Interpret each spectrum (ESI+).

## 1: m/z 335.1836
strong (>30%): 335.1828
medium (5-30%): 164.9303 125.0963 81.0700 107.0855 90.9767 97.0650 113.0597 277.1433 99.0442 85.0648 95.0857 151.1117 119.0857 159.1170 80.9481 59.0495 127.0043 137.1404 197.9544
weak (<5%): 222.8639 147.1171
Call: Ion C17H28NaO5+, likely [M+Na]+ of C17H28O5; structure open. This ion alone may not settle the call. Estimated probability 0.83. Retention time: 217 s.
Peak assignments: 335.1828 C17H28NaO5+ precursor; 159.1170 C12H15+; 151.1117 C10H15O+; 147.1171 C11H15+; 125.0963 C8H13O+; 119.0857 C9H11+; 113.0597 C6H9O2+; 107.0855 C8H11+; 99.0442 C5H7O2+; 97.0650 C6H9O+; 95.0857 C7H11+; 85.0648 C5H9O+; 81.0700 C6H9+; 59.0495 C3H7O+

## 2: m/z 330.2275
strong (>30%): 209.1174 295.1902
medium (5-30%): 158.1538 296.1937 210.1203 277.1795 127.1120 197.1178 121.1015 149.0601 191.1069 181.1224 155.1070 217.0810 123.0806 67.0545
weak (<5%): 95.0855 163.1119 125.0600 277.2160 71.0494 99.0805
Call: Ion formula C17H32NO5+; adduct and structure open. Some main peaks are unassigned, so the spectrum may be mixed. Retention time: 218 s.

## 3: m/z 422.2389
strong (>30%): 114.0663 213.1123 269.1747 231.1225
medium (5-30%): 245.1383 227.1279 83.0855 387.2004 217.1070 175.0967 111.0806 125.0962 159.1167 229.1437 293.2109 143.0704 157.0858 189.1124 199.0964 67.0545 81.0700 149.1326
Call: Ion formula C19H36NO9+; adduct and structure open. Likely class: Glycerolipids. This scan alone may not settle the call. Estimated probability 0.93. Retention time: 218 s.
Peak assignments: 387.2004 C19H31O8+ (H2O + NH3 lost); 293.2109 C18H29O3+; 269.1747 C15H25O4+; 245.1383 C12H21O5+; 231.1225 C11H19O5+; 229.1437 C12H21O4+; 227.1279 C12H19O4+; 217.1070 C10H17O5+; 213.1123 C11H17O4+; 199.0964 C10H15O4+; 189.1124 C9H17O4+; 175.0967 C8H15O4+; 159.1167 C12H15+; 157.0858 C8H13O3+; 149.1326 C11H17+; 143.0704 C7H11O3+; 125.0962 C8H13O+; 111.0806 C7H11O+; 83.0855 C6H11+; 81.0700 C6H9+; 67.0545 C5H7+

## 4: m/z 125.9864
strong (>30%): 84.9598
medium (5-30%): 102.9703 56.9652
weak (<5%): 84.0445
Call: Probably not a sample metabolite as such: calcium adduct ion, CaC3H4NO2+. Estimated probability 0.65. Retention time: 217 s.

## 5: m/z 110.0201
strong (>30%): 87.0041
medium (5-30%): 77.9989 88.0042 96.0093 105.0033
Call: Probably not a sample metabolite as such: magnesium adduct ion, MgC2H4N3O+. This scan alone may not settle the call. Estimated probability 0.89. Retention time: 217 s.

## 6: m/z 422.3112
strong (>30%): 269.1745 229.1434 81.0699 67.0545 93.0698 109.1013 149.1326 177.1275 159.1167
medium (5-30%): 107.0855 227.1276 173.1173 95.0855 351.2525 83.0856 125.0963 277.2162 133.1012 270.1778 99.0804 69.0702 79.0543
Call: Ion formula C21H44NO7+; adduct and structure open. Likely class: Fatty Acyls. Estimated probability 0.97. Retention time: 221 s.
Peak assignments: 351.2525 C21H35O4+ (H9NO3 lost); 277.2162 C18H29O2+; 229.1434 C12H21O4+; 227.1276 C12H19O4+; 177.1275 C12H17O+; 173.1173 C9H17O3+; 159.1167 C12H15+; 149.1326 C11H17+; 133.1012 C10H13+; 125.0963 C8H13O+; 109.1013 C8H13+; 107.0855 C8H11+; 99.0804 C6H11O+; 95.0855 C7H11+; 93.0698 C7H9+; 83.0856 C6H11+; 81.0699 C6H9+; 79.0543 C6H7+; 69.0702 C5H9+; 67.0545 C5H7+

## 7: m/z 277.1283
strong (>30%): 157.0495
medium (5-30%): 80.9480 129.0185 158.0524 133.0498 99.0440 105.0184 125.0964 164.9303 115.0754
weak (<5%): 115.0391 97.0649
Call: [M+H]+ of C12H20O7, probably Triethyl citrate, CCOC(=O)CC(O)(CC(=O)OCC)C(=O)OCC. Likely class: Carboxylic acids and derivatives. Estimated probability 0.80. Retention time: 219 s.
Peak assignments: 157.0495 C7H9O4+; 133.0498 C5H9O4+; 129.0185 C5H5O4+; 125.0964 C8H13O+; 115.0754 C6H11O2+; 115.0391 C5H7O3+; 105.0184 C3H5O4+; 99.0440 C5H7O2+; 97.0649 C6H9O+
Structure candidates for C12H20O7 [M+H]+, most likely first: Triethyl citrate, CCOC(=O)CC(O)(CC(=O)OCC)C(=O)OCC (0.80); something else (0.20)

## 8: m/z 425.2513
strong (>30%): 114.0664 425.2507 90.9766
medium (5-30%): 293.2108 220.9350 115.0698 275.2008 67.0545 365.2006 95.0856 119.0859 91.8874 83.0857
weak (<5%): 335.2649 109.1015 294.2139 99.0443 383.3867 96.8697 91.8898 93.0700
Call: By mass alone: 119.0859 C9H11+, 114.0664 C4H8N3O+, 95.0856 C7H11+, 83.0857 C6H11+, 67.0545 C5H7+. Retention time: 211 s.

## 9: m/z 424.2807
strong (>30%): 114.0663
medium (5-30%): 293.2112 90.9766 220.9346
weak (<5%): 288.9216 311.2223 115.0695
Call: Ranked ion formulas (unconfirmed): C22H38N3O5+ (65% of fragment height). By mass alone: 114.0663 C4H8N3O+. Retention time: 213 s.

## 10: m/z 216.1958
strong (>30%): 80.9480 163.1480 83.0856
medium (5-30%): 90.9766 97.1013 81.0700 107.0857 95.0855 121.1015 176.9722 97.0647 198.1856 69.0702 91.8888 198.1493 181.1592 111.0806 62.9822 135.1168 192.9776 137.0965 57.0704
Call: Ion formula C12H26NO2+; adduct and structure open. Estimated probability 1.00. Retention time: 216 s.
Peak assignments: 198.1856 C12H24NO+ (H2O lost); 181.1592 C12H21O+ (H2O + NH3 lost); 163.1480 C12H19+ (2 H2O + NH3 lost); 135.1168 C10H15+ (C2H11NO2 lost); 121.1015 C9H13+ (C3H13NO2 lost); 111.0806 C7H11O+; 107.0857 C8H11+; 97.1013 C7H13+; 97.0647 C6H9O+; 95.0855 C7H11+; 83.0856 C6H11+; 81.0700 C6H9+; 69.0702 C5H9+; 57.0704 C4H9+

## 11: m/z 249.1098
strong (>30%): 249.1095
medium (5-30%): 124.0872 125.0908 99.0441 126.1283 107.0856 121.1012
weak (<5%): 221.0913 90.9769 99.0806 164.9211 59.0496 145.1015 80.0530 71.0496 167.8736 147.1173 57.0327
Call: Ion formula C12H18NaO4+; adduct and structure open. This scan alone may not settle the call. Retention time: 212 s.

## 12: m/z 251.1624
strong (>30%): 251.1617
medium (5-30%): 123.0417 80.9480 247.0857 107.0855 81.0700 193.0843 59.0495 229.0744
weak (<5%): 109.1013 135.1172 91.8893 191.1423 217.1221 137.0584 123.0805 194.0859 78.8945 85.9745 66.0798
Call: Best ion formula, uncertain: C13H24NaO3+. This scan alone may not settle the call. Estimated probability 0.81. Retention time: 220 s.
Peak assignments: 251.1617 C13H24NaO3+ precursor; 193.0843 C9H14NaO3+ (C4H10 lost); 191.1423 C13H19O+ (H5NaO2 lost); 135.1172 C10H15+; 123.0805 C8H11O+; 123.0417 C5H8NaO2+; 109.1013 C8H13+; 107.0855 C8H11+; 81.0700 C6H9+; 59.0495 C3H7O+

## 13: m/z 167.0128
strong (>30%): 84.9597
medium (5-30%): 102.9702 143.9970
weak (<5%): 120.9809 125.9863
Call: Reads as inorganic or metal-containing ion. Estimated probability 0.80. Retention time: 220 s.

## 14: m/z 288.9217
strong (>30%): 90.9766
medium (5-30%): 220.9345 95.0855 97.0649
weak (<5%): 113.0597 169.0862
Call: Not annotated. Retention time: 211 s.

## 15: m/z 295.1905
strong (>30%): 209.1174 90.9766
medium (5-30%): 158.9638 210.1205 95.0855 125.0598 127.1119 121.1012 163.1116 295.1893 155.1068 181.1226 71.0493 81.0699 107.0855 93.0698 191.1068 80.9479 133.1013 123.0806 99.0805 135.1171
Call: Ion C17H27O4+, likely [M+H]+ of C17H26O4; structure open. Estimated probability 0.89. Retention time: 215 s.
Peak assignments: 295.1893 C17H27O4+ precursor; 209.1174 C12H17O3+ (C5H10O lost); 191.1068 C12H15O2+; 181.1226 C11H17O2+; 163.1116 C11H15O+; 155.1068 C9H15O2+; 135.1171 C10H15+; 133.1013 C10H13+; 127.1119 C8H15O+; 125.0598 C7H9O2+; 123.0806 C8H11O+; 121.1012 C9H13+; 107.0855 C8H11+; 99.0805 C6H11O+; 95.0855 C7H11+; 93.0698 C7H9+; 81.0699 C6H9+; 71.0493 C4H7O+

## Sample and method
Source: Homo sapiens
Acquired on: Q Exactive
Preparation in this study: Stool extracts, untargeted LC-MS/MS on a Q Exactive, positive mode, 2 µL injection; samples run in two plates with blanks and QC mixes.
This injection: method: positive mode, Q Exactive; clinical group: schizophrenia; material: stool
Dataset: Schizophrenia and aging study
